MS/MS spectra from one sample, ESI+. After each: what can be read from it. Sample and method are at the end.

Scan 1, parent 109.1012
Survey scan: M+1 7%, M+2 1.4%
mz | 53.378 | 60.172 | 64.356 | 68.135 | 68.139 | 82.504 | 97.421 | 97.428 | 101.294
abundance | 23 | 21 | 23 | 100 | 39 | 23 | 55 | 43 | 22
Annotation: The ion is C8H13+. May be an in-source fragment. Much of the strong signal is not assigned to this ion. Eluted at 6.3 min. CE 30.

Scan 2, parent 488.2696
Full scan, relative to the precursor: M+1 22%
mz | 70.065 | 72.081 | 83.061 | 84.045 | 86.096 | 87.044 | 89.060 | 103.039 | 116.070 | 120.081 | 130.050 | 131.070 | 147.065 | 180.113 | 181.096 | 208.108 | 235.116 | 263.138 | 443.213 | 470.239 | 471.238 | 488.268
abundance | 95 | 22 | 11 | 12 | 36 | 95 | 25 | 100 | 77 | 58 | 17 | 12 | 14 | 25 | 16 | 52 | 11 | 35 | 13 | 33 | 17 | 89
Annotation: Ion formula probably C20H42NO12+. Eluted at 6.3 min. CE 30.
Peak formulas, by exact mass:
  87.044 C4H7O2+
  89.060 C4H9O2+
  103.039 C4H7O3+
  131.070 C6H11O3+
  147.065 C6H11O4+
  208.108 C12H16O3+•
  443.213 C18H35O12+
  488.268 C20H42NO12+ precursor

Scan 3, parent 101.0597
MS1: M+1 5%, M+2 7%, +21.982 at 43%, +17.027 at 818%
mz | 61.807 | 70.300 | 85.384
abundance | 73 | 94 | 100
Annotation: Ion formula probably C5H9O2+. This scan alone may not settle the call. Much of the strong signal is not assigned to this ion. Eluted at 6.3 min. CE 30.

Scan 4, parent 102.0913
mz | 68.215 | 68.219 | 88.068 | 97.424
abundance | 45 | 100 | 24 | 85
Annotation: Ion formula probably C5H12NO+. This ion alone may not settle the call. Much of the strong signal is not assigned to this ion. The spectrum may be mixed. Eluted at 6.3 min. CE 30.

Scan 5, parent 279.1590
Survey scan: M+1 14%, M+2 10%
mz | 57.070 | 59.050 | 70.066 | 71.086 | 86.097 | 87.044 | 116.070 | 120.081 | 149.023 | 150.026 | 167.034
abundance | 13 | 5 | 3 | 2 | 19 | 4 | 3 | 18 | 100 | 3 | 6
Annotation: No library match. Formula: undetermined. Low-mass fragments fit 120.081 C8H10N+, 86.097 C5H12N+, 57.070 C4H9+. Eluted at 6.3 min. CE 30.

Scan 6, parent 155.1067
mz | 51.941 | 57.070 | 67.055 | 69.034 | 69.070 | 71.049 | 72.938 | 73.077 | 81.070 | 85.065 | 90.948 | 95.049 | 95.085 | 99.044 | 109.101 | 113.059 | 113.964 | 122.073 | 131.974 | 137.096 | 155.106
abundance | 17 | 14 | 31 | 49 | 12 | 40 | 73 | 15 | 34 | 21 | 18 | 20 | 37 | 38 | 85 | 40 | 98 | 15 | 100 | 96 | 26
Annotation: Likely formula C9H14O2 ([M+H]+, ion C9H15O2+). The spectrum may be mixed. Eluted at 6.3 min. CE 30.
Peak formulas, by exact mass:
  57.070 C4H9+
  67.055 C5H7+
  69.034 C4H5O+
  69.070 C5H9+
  71.049 C4H7O+
  81.070 C6H9+
  85.065 C5H9O+
  95.049 C6H7O+
  95.085 C7H11+
  99.044 C5H7O2+
  109.101 C8H13+
  113.059 C6H9O2+
  122.073 C8H10O+•
  137.096 C9H13O+
  155.106 C9H15O2+ precursor

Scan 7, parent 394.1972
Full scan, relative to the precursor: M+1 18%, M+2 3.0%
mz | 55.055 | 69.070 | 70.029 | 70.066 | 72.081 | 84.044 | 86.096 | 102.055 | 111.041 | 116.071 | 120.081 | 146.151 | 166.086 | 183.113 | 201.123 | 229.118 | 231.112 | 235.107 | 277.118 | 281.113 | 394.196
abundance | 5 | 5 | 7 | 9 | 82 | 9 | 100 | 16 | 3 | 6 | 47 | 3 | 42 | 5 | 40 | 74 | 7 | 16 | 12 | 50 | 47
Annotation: Tentatively Val-Glu-Phe, CC(C)C(N)C(=O)NC(CCC(=O)O)C(=O)NC(Cc1ccccc1)C(=O)O or a related isomer (C19H27N3O6, [M+H]+). Class: Carboxylic acids and derivatives. Eluted at 6.3 min. CE 30.
Peak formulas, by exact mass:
  55.055 C4H7+
  69.070 C5H9+
  70.029 C3H4NO+
  70.066 C4H8N+
  72.081 C4H10N+
  84.044 C4H6NO+
  86.096 C5H12N+
  102.055 C4H8NO2+
  116.071 C5H10NO2+
  120.081 C8H10N+
  166.086 C9H12NO2+
  183.113 C9H15N2O2+
  201.123 C9H17N2O3+
  229.118 C10H17N2O4+
  231.112 C13H15N2O2+
  235.107 C12H15N2O3+
  277.118 C14H17N2O4+
  281.113 C13H17N2O5+
  394.196 C19H28N3O6+ precursor
Ranked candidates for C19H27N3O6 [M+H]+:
  Val-Glu-Phe, CC(C)C(N)C(=O)NC(CCC(=O)O)C(=O)NC(Cc1ccccc1)C(=O)O 0.69
  other 0.31

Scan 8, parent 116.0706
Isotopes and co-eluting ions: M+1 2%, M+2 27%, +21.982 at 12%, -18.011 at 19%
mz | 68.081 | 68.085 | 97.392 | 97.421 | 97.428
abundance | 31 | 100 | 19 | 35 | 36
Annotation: Ion formula probably C5H10NO2+. This scan alone may not settle the call. Much of the strong signal is not assigned to this ion. Eluted at 6.3 min. CE 30.

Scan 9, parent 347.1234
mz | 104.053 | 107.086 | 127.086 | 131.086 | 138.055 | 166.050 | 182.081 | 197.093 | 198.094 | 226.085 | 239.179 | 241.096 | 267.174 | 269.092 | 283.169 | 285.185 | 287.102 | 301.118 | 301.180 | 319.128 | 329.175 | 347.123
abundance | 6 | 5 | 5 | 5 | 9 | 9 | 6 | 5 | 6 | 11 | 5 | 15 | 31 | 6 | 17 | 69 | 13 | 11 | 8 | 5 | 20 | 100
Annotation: The ion is C17H19N2O6+. This scan alone may not settle the call. The spectrum may be mixed. Eluted at 6.3 min. CE 30.

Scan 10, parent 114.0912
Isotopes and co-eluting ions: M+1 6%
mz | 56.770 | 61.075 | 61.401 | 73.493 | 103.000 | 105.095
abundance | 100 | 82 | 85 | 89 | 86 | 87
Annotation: Ion formula probably C6H12NO+. Much of the strong signal is not assigned to this ion. Eluted at 6.3 min. CE 30.

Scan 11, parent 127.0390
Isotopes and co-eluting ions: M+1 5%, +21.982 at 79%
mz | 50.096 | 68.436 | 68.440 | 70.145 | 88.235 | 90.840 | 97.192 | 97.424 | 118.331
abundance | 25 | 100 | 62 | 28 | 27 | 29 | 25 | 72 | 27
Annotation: Ion formula probably C6H7O3+. This ion alone may not settle the call. Much of the strong signal is not assigned to this ion. Eluted at 6.3 min. CE 30.

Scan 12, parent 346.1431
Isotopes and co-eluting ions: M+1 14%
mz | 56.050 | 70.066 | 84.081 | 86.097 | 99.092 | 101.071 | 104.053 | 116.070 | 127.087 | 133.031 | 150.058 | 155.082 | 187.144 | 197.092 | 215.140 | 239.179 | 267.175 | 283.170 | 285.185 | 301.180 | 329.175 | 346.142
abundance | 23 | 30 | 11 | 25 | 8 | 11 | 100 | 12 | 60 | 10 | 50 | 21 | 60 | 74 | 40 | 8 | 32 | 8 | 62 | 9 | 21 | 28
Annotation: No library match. Formula: undetermined. Low-mass fragments fit 155.082 C7H11N2O2+, 127.087 C6H11N2O+, 116.070 C5H10NO2+, 101.071 C4H9N2O+, 86.097 C5H12N+, 84.081 C5H10N+, 70.066 C4H8N+. Eluted at 6.3 min. CE 30.

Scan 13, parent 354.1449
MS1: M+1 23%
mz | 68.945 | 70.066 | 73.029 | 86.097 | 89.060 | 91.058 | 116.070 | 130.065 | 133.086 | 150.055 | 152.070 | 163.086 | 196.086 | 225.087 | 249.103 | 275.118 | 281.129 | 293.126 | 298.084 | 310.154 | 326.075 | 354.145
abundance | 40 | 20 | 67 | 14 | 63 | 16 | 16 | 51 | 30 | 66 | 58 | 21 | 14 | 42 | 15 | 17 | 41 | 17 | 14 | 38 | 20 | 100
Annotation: Likely formula C19H19N3O4 ([M+H]+, ion C19H20N3O4+). Eluted at 6.4 min. CE 30.
Peak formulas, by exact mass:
  70.066 C4H8N+
  73.029 C3H5O2+
  86.097 C5H12N+
  116.070 C5H10NO2+
  130.065 C9H8N+
  150.055 C8H8NO2+
  152.070 C8H10NO2+
  163.086 C9H11N2O+
  196.086 C12H10N3+
  225.087 C10H13N2O4+
  275.118 C18H15N2O+
  281.129 C17H17N2O2+
  310.154 C18H20N3O2+
  354.145 C19H20N3O4+ precursor
Ranked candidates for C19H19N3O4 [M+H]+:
  Cc1ncc(CO)c(C2NC(C(=O)O)Cc3c2[nH]c2ccccc32)c1O 0.43
  Cc1ncc(CO)c(C=NC(Cc2c[nH]c3ccccc23)C(=O)O)c1O 0.06
  O=C(O)C1=CC(=CC=NC(Cc2c[nH]c3ccccc23)C(=O)O)CCN1 0.06
  other 0.45

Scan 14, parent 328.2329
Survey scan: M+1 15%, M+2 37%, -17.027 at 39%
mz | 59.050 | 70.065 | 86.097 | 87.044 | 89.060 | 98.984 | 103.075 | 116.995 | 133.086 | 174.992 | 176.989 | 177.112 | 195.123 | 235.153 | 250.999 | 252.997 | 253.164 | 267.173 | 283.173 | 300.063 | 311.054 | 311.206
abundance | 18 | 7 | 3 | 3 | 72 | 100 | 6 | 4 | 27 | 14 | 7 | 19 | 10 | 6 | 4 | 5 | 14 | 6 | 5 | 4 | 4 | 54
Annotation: Likely formula C14H30O7 ([M+NH4]+, ion C14H34NO7+). Class: Organooxygen compounds. Eluted at 6.4 min. CE 30.
Peak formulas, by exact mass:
  59.050 C3H7O+
  89.060 C4H9O2+
  103.075 C5H11O2+
  177.112 C8H17O4+
  195.123 C8H19O5+
  235.153 C11H23O5+
  253.164 C11H25O6+
  311.206 C14H31O7+
Ranked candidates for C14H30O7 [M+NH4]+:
  OCCCOCCOCCOCCOCCOCCCO 0.08
  COCCOCCOCCOCCOCCOCCOC 0.08
  OCCCOCCCOCCOCCOCCOCCO (in silico) 0.04
  CC(O)COC(C)COCCOCCOCCOCCO (in silico) 0.03
  other 0.77

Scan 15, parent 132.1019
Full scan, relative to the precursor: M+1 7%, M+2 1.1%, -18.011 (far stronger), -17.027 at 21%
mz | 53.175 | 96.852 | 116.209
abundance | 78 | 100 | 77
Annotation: The ion is C6H14NO2+. This scan alone may not settle the call. Much of the strong signal is not assigned to this ion. Eluted at 6.4 min. CE 30.

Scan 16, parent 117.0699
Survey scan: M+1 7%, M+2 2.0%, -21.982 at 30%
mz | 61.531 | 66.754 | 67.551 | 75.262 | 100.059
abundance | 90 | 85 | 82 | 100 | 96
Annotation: The ion is C9H9+. May be an in-source fragment. Much of the strong signal is not assigned to this ion. Eluted at 6.4 min. CE 30.

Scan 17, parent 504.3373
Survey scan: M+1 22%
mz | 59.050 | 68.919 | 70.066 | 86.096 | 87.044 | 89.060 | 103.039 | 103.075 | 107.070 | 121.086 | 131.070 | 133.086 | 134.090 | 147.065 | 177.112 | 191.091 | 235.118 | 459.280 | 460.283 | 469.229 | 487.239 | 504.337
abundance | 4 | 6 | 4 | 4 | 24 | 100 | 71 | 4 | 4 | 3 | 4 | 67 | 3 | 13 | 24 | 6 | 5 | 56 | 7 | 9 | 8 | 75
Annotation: Likely formula C22H46O11 ([M+NH4]+, ion C22H50NO11+). Class: Organooxygen compounds. Eluted at 6.4 min. CE 30.
Peak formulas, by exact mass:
  59.050 C3H7O+
  87.044 C4H7O2+
  89.060 C4H9O2+
  103.039 C4H7O3+
  147.065 C6H11O4+
  177.112 C8H17O4+
  191.091 C8H15O5+
  235.118 C10H19O6+
  459.280 C20H43O11+
  504.337 C22H50NO11+ precursor
Ranked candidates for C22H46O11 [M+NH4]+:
  CCOCCOCCOCCOCCOCCOCCOCCOCCOCCOCCO 0.30
  other 0.70

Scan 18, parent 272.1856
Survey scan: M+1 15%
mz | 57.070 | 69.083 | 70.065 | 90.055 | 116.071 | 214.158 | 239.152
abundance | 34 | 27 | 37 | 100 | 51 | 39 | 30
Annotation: Ion formula probably C14H26NO4+. Eluted at 6.4 min. CE 30.
Peak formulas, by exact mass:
  57.070 C4H9+
  70.065 C4H8N+
  90.055 C3H8NO2+
  116.071 C5H10NO2+
  239.152 C13H21NO3+•
Ranked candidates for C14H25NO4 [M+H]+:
  ditert-butyl pyrrolidine-1,2-dicarboxylate, CC(C)(C)OC(=O)C1CCCN1C(=O)OC(C)(C)C 0.09
  CC(C)CC(C)OCCC(=O)NC(C(=O)O)C1CC1 0.04
  other 0.87

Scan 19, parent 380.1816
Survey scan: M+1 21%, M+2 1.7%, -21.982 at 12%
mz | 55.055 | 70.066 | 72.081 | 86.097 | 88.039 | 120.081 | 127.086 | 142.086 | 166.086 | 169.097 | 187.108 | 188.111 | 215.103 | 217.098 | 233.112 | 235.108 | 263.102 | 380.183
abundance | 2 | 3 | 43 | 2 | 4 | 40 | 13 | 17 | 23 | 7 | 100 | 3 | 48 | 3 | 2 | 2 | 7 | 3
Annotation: [M+H]+ of C18H25N3O6; probably Asp-Val-Phe, CC(C)C(NC(=O)C(N)CC(=O)O)C(=O)NC(Cc1ccccc1)C(=O)O or a near isomer. Class: Polypeptides. Eluted at 6.4 min. CE 30.
Peak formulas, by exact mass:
  72.081 C4H10N+
  120.081 C8H10N+
  127.086 C6H11N2O+
  142.086 C7H12NO2+
  166.086 C9H12NO2+
  169.097 C8H13N2O2+
  187.108 C8H15N2O3+
  215.103 C9H15N2O4+
  263.102 C13H15N2O4+
  380.183 C18H26N3O6+ precursor
Ranked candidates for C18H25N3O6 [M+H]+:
  Asp-Val-Phe, CC(C)C(NC(=O)C(N)CC(=O)O)C(=O)NC(Cc1ccccc1)C(=O)O 0.70
  other 0.30

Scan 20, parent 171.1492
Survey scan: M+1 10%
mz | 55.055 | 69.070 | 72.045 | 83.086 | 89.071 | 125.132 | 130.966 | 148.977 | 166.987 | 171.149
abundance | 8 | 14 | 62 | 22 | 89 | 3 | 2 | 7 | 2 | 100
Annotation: Likely formula C9H18N2O ([M+H]+, ion C9H19N2O+). Eluted at 6.4 min. CE 30.
Peak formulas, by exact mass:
  55.055 C4H7+
  69.070 C5H9+
  72.045 C3H6NO+
  83.086 C6H11+
  89.071 C3H9N2O+
  171.149 C9H19N2O+ precursor
Ranked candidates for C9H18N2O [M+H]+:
  3-Cyclohexyl-1,1-dimethylurea, CN(C)C(=O)NC1CCCCC1 0.28
  other 0.72

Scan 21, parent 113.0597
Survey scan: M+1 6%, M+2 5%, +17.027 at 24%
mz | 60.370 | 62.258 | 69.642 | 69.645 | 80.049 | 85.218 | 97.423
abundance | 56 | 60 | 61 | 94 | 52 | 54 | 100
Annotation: Ion formula probably C6H9O2+. This scan alone may not settle the call. Much of the strong signal is not assigned to this ion. Eluted at 6.4 min. CE 30.

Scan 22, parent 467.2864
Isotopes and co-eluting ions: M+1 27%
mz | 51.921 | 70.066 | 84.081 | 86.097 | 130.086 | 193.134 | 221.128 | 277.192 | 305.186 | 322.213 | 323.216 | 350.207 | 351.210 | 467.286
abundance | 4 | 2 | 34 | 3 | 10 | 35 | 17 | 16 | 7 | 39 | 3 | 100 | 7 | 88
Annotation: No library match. Ranked ion formulas (unconfirmed): C23H39N4O6+ 0.34. Low-mass fragments fit 130.086 C6H12NO2+, 84.081 C5H10N+. Eluted at 6.4 min. CE 30.

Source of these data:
MS platform: Thermo Scientific Q Exactive Plus
MassIVE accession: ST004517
